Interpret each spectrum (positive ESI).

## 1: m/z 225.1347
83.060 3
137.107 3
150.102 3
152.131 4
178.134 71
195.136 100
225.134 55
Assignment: Formula candidates: C10H17N4O2+, score 0.69. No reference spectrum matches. It comes off at 2.3 min.

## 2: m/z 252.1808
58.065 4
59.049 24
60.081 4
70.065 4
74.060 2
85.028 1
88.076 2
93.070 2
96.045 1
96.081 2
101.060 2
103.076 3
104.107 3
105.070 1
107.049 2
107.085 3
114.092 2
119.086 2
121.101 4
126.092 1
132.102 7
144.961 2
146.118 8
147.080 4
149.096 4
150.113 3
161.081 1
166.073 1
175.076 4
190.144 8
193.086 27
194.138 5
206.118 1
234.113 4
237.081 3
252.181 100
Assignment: C11H26NO5+; most likely C11H25NO5 as [M+H]+. No structure assigned. It comes off at 2.3 min.

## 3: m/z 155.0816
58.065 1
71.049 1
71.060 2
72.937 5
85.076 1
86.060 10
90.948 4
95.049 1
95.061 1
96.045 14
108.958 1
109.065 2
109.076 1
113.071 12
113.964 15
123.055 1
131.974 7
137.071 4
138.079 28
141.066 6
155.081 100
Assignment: Mass differences fit H2O to 137.071, C2H2O to 113.071. C7H11N2O2+; most likely C7H10N2O2 as [M+H]+. No structure assigned. It comes off at 2.4 min.

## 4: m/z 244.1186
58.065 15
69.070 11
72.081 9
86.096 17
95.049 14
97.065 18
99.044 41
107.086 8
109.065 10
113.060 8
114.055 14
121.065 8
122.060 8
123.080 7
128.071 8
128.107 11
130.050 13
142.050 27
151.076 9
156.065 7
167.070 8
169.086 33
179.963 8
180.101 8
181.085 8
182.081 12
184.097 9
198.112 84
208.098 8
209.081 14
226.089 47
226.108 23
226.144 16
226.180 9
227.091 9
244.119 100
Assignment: Mass differences fit H2O to 226.108, H2O + NH3 to 209.081, CH2O2 to 198.112, C2H5NO2 to 169.086. C11H18NO5+; most likely C11H17NO5 as [M+H]+. No structure assigned. Class: Carboxylic acids and derivatives. It comes off at 2.9 min.
Chance of each structure for C11H17NO5 [M+H]+: 2-(hex-2-enoylamino)pentanedioic acid, CCCC=CC(=O)NC(CCC(=O)O)C(=O)O (in silico): 0.12; CC(C)C(NC(=O)CC=CCC(=O)O)C(=O)O (in silico): 0.05; not listed: 0.83

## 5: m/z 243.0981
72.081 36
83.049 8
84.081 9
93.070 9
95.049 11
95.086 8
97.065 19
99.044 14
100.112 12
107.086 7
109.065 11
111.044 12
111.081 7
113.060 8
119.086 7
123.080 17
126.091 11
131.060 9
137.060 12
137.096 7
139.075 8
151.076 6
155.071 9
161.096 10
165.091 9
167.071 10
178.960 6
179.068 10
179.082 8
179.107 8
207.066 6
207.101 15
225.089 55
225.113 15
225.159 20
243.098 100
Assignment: Mass differences fit CH2O2 + H2O to 179.082. Best ion formula, uncertain: C10H15N2O5+. Another ion of the same compound would help confirm this. It comes off at 2.9 min.

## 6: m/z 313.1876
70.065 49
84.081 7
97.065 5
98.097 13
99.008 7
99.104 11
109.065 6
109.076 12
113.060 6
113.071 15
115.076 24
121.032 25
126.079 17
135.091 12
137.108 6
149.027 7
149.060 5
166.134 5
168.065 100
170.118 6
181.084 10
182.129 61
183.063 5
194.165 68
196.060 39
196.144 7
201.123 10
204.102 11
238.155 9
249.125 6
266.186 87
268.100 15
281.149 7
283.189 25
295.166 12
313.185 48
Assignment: By mass alone: 135.091 C8H11N2+, 113.071 C5H9N2O+, 109.076 C6H9N2+, 98.097 C6H12N+, 70.065 C4H8N+. Commonly read as 70.065 (proline immonium), though other structures fit. No confident formula. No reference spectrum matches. It comes off at 3.2 min.

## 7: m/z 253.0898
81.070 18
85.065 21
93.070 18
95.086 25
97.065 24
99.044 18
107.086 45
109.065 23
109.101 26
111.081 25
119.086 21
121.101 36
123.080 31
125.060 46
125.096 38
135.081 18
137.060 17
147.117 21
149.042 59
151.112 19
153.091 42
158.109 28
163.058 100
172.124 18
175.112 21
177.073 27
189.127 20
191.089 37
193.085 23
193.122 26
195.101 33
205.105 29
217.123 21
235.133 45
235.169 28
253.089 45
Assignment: Best ion formula, uncertain: C13H17O3S+. A better scan would help confirm this. It comes off at 4.5 min.

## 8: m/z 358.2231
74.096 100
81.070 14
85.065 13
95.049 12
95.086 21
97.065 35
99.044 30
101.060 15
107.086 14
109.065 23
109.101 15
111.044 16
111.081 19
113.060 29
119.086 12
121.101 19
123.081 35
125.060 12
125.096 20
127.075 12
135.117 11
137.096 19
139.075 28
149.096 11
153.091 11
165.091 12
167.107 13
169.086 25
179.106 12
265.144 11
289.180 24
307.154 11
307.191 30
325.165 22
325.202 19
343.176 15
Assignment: Best ion formula, uncertain: C18H32NO6+. It comes off at 4.6 min.

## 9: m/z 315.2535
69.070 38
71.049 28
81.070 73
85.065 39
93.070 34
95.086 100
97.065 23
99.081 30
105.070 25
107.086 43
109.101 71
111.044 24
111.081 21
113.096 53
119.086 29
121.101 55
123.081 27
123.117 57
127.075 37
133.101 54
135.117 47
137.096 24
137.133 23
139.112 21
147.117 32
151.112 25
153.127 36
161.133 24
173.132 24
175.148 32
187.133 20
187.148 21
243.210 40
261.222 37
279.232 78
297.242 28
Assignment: Mass differences fit H2O to 297.242, 2 H2O to 279.232, 3 H2O to 261.222. C18H35O4+; most likely C18H34O4 as [M+H]+. No structure assigned. It comes off at 5.5 min.
Chance of each structure for C18H34O4 [M+H]+: 18-hydroxy-(9,10)-epoxy-octadecanoate, O=C(O)CCCCCCCC1OC1CCCCCCCCO: 0.10; not listed: 0.90

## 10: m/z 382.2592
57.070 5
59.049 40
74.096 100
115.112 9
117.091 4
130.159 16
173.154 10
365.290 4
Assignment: Best ion formula, uncertain: C21H36NO5+. It comes off at 7.1 min.

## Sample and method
Species named by the depositors: Cyanobacteria
MS platform: Q Exactive
Study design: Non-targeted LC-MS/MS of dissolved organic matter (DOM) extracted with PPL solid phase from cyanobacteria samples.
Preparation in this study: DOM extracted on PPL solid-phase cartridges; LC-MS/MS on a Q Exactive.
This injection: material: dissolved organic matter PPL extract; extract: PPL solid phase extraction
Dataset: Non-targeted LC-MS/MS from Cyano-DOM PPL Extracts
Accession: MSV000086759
